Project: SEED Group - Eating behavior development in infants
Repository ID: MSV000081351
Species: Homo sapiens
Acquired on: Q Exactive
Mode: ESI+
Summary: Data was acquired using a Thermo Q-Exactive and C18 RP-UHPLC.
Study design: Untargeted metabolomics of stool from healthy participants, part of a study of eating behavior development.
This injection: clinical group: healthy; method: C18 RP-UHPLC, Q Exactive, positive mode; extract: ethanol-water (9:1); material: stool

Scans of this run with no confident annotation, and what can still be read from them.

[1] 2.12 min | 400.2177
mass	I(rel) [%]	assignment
103.0390	100	C4H7O3+
400.2170	39	precursor
147.0651	38	C6H11O4+
133.0857	35
354.8726	28
337.1487	27	C14H25O9+ loss of C2H9NO
89.0596	26	C4H9O2+
87.0441	24	C4H7O2+
355.1562	12
191.0910	11	C8H15O5+
99.0438	10	C5H7O2+
383.1279	10
330.8542	9
57.0703	8	C4H9+
C16H34NO10+; most likely C16H30O10 as [M+NH4]+. No structure assigned.

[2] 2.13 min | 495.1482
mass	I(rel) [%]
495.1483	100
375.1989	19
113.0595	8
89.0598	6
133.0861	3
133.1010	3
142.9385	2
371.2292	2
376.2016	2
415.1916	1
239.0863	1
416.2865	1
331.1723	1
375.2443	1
Small ions: 113.0595 C6H9O2+, 89.0598 C4H9O2+. Possible markers: 89.0598 (polyethylene glycol unit). Formula: undetermined. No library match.

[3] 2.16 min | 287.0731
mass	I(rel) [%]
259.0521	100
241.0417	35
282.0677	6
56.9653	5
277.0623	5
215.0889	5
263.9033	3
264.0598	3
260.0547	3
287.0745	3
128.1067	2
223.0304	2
Reads as metal adduct ion.

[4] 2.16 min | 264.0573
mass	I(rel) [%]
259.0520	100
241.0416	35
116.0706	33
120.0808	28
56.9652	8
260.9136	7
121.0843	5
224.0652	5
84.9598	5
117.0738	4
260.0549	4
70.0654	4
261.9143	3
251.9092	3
Small ions: 116.0706 C5H10NO2+. Formula: undetermined. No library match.

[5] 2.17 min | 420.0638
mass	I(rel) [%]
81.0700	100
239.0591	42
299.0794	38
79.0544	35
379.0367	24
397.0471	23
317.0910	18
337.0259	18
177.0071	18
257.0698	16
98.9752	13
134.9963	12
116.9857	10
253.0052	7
Small ions: 81.0700 C6H9+, 79.0544 C6H7+. Formula: undetermined. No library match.

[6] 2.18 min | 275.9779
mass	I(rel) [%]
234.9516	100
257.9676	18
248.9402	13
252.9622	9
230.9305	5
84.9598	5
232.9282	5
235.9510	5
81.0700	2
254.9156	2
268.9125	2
Reads as inorganic or metal-containing ion.

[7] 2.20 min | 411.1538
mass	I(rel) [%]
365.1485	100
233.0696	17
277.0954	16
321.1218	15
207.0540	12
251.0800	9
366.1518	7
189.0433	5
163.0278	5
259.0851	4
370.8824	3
Losses from the precursor: CH2O2 to 365.1485. Candidate ion formulas, none certain: C18H29NaO7P+ 0.60. Top candidate: [M+Na]+ of C18H29O7P. If C18H29NaO7P+: assigned ions: 365.1485 C17H27NaO5P+, 321.1218 C15H23NaO4P+, 277.0954 C13H19NaO3P+, 251.0800 C11H17NaO3P+. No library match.

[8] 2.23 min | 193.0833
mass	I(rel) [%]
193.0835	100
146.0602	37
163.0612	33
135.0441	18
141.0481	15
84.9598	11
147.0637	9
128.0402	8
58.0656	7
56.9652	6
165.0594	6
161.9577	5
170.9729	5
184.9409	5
Small ions: 58.0656 C3H8N+. Formula: undetermined. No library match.

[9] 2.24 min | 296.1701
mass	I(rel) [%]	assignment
103.0390	100	C4H7O3+
89.0597	53	C4H9O2+
87.0441	36	C4H7O2+
131.0703	30	C6H11O3+
279.1433	23	C12H23O7+ loss of NH3
133.0859	20
175.0965	15	C8H15O4+
177.1121	14	C8H17O4+
147.0652	12	C6H11O4+
296.1697	12	precursor
191.0914	10	C8H15O5+
269.1591	10	C11H25O7+ loss of HCN
232.9282	9
251.1487	9	C11H23O6+ loss of CH3NO
Tentatively 1,4,7,10,13,16-hexaoxacyclooctadecan-2-one, O=C1COCCOCCOCCOCCOCCO1 (C12H22O7, [M+NH4]+).
Structure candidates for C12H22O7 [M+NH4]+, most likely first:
- 1,4,7,10,13,16-hexaoxacyclooctadecan-2-one, O=C1COCCOCCOCCOCCOCCO1 (0.66)
- something else (0.34)

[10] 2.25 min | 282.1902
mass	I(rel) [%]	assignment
89.0598	100	C4H9O2+
133.0859	38
282.1906	32	precursor
177.1121	24	C8H17O4+
87.0441	4
107.0702	2
265.1641	2
Likely 18-Crown-6, C1COCCOCCOCCOCCOCCO1 (C12H24O6, [M+NH4]+). Likely class: Organooxygen compounds.
Structure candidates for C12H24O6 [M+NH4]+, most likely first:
- 18-Crown-6, C1COCCOCCOCCOCCOCCO1 (0.79)
- something else (0.21)

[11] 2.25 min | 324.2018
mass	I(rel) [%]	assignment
324.2014	100	precursor
103.0390	44	C4H7O3+
89.0598	19	C4H9O2+
87.0441	15	C4H7O2+
273.0287	9
291.0378	9
133.0860	8
279.1438	8	C12H23O7+ loss of C2H7N
84.9597	4
131.0702	4	C6H11O3+
175.0964	4	C8H15O4+
59.0496	4	C3H7O+
191.0916	2	C8H15O5+
147.0651	2	C6H11O4+
Ion formula probably C14H30NO7+. Another ion of the same compound would help confirm this.

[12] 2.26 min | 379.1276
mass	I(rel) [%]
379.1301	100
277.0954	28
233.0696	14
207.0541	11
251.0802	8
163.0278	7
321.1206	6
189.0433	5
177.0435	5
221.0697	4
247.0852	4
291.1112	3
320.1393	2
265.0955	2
Reads as metal adduct ion.

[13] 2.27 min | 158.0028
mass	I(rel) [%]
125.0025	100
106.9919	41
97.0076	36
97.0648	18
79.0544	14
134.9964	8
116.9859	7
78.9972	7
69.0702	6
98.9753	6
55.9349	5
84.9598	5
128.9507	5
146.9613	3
Formula: undetermined. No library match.

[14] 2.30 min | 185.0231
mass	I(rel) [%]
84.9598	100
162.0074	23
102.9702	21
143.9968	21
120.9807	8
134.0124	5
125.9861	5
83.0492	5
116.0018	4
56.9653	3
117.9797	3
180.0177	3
Likely calcium adduct ion: CaC5H9N2O3+.

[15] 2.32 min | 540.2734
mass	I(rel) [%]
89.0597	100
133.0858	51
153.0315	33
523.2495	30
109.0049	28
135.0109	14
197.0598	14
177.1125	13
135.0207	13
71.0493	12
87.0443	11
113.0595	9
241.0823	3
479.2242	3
Small ions: 113.0595 C6H9O2+, 89.0597 C4H9O2+, 87.0443 C4H7O2+, 71.0493 C4H7O+. Possible markers: 89.0597 (polyethylene glycol unit). Formula: undetermined. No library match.

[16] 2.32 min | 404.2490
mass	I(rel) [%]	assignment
87.0441	100	C4H7O2+
89.0597	18	C4H9O2+
131.0702	14	C6H11O3+
133.0858	11
113.0596	10	C6H9O2+
175.0964	9	C8H15O4+
363.0435	9
371.0697	7
353.0593	6
351.2012	4	C16H31O8+ loss of 2 H2O + NH3
73.0286	4
157.0860	4
73.0650	3
95.0491	3
Ion formula probably C16H38NO10+. Another ion of the same compound would help confirm this.

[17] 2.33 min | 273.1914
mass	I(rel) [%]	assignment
273.1913	100	precursor
58.0656	47	C3H8N+
232.9281	36
158.0924	30	C6H12N3O2+
250.9385	20
175.1189	19	C6H15N4O2+ loss of C6H10O
214.1436	15	C11H20NO3+ loss of CH5N3
256.1653	15	C12H22N3O3+ loss of NH3
70.0654	14	C4H8N+
123.1167	12	C9H15+
116.0706	11	C5H10NO2+
115.0865	10	C5H11N2O+
84.9597	10
195.0625	10
C12H25N4O3+; most likely C12H24N4O3 as [M+H]+. No structure assigned. Likely class: Carboxylic acids and derivatives.

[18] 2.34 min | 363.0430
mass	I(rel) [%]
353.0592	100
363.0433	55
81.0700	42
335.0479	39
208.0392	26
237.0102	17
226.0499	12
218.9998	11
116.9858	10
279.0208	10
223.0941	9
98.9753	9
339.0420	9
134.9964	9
Losses from the precursor: CO to 335.0479. Small ions: 81.0700 C6H9+. Formula: undetermined. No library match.

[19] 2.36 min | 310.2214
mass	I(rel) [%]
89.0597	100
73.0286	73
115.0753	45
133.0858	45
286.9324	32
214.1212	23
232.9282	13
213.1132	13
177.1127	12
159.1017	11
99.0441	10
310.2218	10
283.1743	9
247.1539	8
Small ions: 99.0441 C5H7O2+, 89.0597 C4H9O2+, 73.0286 C3H5O2+. Possible markers: 89.0597 (polyethylene glycol unit). Candidate ion formulas, none certain: C14H32NO6+ 0.14. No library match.

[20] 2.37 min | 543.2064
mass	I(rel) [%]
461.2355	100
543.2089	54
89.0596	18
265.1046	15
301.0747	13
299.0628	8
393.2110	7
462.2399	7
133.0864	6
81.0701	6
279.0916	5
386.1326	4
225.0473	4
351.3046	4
Small ions: 89.0596 C4H9O2+, 81.0701 C6H9+. Possible markers: 89.0596 (polyethylene glycol unit). Formula: undetermined. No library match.

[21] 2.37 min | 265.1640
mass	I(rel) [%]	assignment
115.0753	100	C6H11O2+
73.0286	41	C3H5O2+
228.0150	23
84.9598	22
130.0497	16
89.0597	14	C4H9O2+
237.0200	11
91.0545	7	C7H7+
159.1022	7	C8H15O3+
121.0846	6
148.0609	6
120.0810	6
116.0711	5
218.9844	5
Ion formula probably C12H25O6+. Another ion of the same compound would help confirm this.

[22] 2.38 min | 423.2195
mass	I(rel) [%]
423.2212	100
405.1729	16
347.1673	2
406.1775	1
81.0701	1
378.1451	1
Composition C17H36NaO10+; not identified further. Another ion of the same compound would help confirm this.

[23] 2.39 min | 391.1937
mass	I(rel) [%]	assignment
391.1938	100	precursor
149.0233	50	C8H5O3+
299.0808	14
363.0434	8
71.0858	7	C5H11+
381.0533	5
167.0339	5	C8H7O4+
57.0703	4	C4H9+
258.0548	3
231.0437	2
118.0861	2
257.0597	2
300.0838	2
345.0318	2
C16H32NaO9+; most likely C16H32O9 as [M+Na]+. No structure assigned. Another ion of the same compound would help confirm this.

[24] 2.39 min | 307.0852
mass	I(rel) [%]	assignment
307.0851	100	precursor
204.0437	38	C6H10N3O3S+
124.0869	32	C6H10N3+ from *Nc1nc(C)cc(C)n1
184.0062	23	C7H6NO3S+ from *S(=O)(=O)c1ccc(NC=O)cc1
241.1082	13	C13H13N4O+ loss of H2O2S
136.0392	11	C7H6NO2+
123.0790	11	C6H9N3+•
148.0504	9	C7H6N3O+
120.0443	8	C7H6NO+ from *c1ccc(NC=O)cc1
93.0335	5	C6H5O+
138.0549	4	C7H8NO2+
65.0389	3	C5H5+
122.0712	3	C6H8N3+ from *Nc1nc(C)cc(C)n1
108.0443	3	C6H6NO+
Likely Cc1cc(C)nc(NS(=O)(=O)c2ccc(NC=O)cc2)n1 (C13H14N4O3S, [M+H]+). Likely class: Benzene and substituted derivatives.
Structure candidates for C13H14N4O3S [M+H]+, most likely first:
- Cc1cc(C)nc(NS(=O)(=O)c2ccc(NC=O)cc2)n1 (0.73)
- something else (0.27)

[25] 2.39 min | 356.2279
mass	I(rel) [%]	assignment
89.0597	100	C4H9O2+
283.1747	97	C12H27O7+ loss of C3H7NO
133.0859	71
73.0287	48	C3H5O2+
356.2282	40	precursor
311.1692	28	C13H27O8+ loss of C2H7N
177.1121	24	C8H17O4+
87.0441	9	C4H7O2+
205.1067	8
284.1777	7
103.0387	6	C4H7O3+
195.1226	5	C8H19O5+
90.9766	5
220.9351	5
Ion formula probably C15H34NO8+. Another ion of the same compound would help confirm this.

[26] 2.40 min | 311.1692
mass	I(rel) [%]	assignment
89.0597	100	C4H9O2+ from *CCOCCO
73.0286	70	C3H5O2+
133.0859	44
177.1121	9	C8H17O4+ from *CCOCCOCCOCCO
283.1745	8	C12H27O7+ loss of CO
87.0441	3
288.9273	3
99.0439	2
107.0702	2
Likely O=COCCOCCOCCOCCOCCOCCO (C13H26O8, [M+H]+). Likely class: Carboxylic acids and derivatives.
Structure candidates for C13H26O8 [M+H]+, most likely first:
- O=COCCOCCOCCOCCOCCOCCO (0.71)
- O=C(O)CCOCCOCCOCCOCCOCCO (0.03)
- something else (0.26)

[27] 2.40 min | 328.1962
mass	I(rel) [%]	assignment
89.0597	100	C4H9O2+ from *CCOCCO
73.0286	63	C3H5O2+
133.0858	58
283.1745	46	C12H27O7+ loss of CH3NO
177.1120	17	C8H17O4+ from *CCOCCOCCOCCO
311.1692	7	C13H27O8+ loss of NH3
205.1069	5
195.1227	4
239.1488	3
284.1778	3
87.0440	2
Likely O=COCCOCCOCCOCCOCCOCCO (C13H26O8, [M+NH4]+). Likely class: Carboxylic acids and derivatives.
Structure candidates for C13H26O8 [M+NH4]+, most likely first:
- O=COCCOCCOCCOCCOCCOCCO (0.75)
- something else (0.25)

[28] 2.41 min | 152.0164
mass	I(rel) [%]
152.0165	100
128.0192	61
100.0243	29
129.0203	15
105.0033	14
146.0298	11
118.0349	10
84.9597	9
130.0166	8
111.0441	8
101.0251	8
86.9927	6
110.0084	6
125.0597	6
Formula: undetermined. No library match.

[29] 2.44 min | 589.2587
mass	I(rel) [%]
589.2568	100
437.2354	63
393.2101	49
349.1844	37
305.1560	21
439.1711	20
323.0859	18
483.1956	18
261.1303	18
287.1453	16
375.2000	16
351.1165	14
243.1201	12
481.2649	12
Ion formula probably C29H38N3O10+. The selected precursor is its M+1 isotope peak.
